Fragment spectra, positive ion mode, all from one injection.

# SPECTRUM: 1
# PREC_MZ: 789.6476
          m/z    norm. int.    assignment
      86.0961            29
     184.0732           999  C5H15NO4P+
     185.0766            98
Annotation: Tentative composition C44H90N2O7P+. Confidence 0.78. The spectrum may be mixed. Eluted at 902 s. CE 30.

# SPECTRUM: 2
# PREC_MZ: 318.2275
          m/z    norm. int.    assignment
      97.0650           559      C6H9O+
      99.0443           999     C5H7O2+
     157.0863           594    C8H13O3+
     181.9028           535
Annotation: Tentative composition C16H32NO5+. Confidence 0.81. The spectrum may be mixed. Eluted at 903 s. CE 30.

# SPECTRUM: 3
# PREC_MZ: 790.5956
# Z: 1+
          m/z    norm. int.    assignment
      85.1006            27
      86.0967            36
     102.0545           117    C4H8NO2+
     114.9309            25
     129.9640            24
     184.0518            47
     184.0730           999  C5H15NO4P+
     185.0767           141
     186.0779            40
     453.5298            25
     455.1848            28
     591.5711            76   C39H75O3+
     662.2994            29
     731.0471            26
Annotation: Tentative composition C43H85NO9P+. This ion alone may not settle the call. Confidence 0.76. Eluted at 903 s. CE 30.

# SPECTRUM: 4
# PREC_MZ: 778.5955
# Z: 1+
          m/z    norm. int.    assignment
      83.0858            45      C6H11+
     102.1277            58     C6H16N+
     110.9600            41
     184.0723           255  C5H15NO4P+
     188.7960            42
     280.9983            44
     315.1794            39
     339.2889           999   C21H39O3+
     340.2945            55
     665.9845            50
Annotation: Likely the lipid PS O-36:0 (C42H84NO9P, [M+H]+). Confidence 0.75. Eluted at 902 s. CE 30.

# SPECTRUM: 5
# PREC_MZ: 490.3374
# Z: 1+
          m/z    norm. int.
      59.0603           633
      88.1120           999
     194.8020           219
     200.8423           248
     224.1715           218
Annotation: By mass alone: 88.1120 C5H14N+, 59.0603 C2H7N2+. The spectrum may be mixed. Eluted at 903 s. CE 30.

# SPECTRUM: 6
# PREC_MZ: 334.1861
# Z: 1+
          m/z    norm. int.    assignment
      62.9372           389
      69.0702           335       C5H9+
      97.0648           999      C6H9O+
     101.0593           587     C5H9O2+
     113.0592           414     C6H9O2+
     148.0349           438
Annotation: Tentative composition C15H28NO7+. This scan alone may not settle the call. Confidence 0.89. Eluted at 902 s. CE 30.

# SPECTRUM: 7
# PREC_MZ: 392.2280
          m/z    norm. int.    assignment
      57.0698            98       C4H9+
      71.0855           148      C5H11+
      88.1119            79
      97.0646            47      C6H9O+
      99.0438            36
     149.0230           999     C8H5O3+
     150.0264           403
     162.2122            29
     167.0344            89     C8H7O4+
     168.0362            29
Annotation: Tentative composition C18H34NO8+. This spectrum alone may not be enough to confirm it. Confidence 0.71. The spectrum may be mixed. Eluted at 902 s. CE 30.

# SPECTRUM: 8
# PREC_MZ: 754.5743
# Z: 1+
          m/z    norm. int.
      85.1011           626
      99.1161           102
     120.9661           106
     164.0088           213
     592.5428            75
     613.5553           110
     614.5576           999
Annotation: Composition C43H81NO7P+; not identified further. This scan alone may not settle the call. Eluted at 902 s. CE 30.

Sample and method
Organism: Caenorhabditis elegans
MS platform: Thermo Orbitrap ID-X Tribrid
Method: positive mode lipidomics, C18
Genotype: osm-8(dr170) mutant
Time: day 1 adult
Medium: NGM plates with OP50, 51 mM NaCl
Material: whole worms (day 1 adults)
Run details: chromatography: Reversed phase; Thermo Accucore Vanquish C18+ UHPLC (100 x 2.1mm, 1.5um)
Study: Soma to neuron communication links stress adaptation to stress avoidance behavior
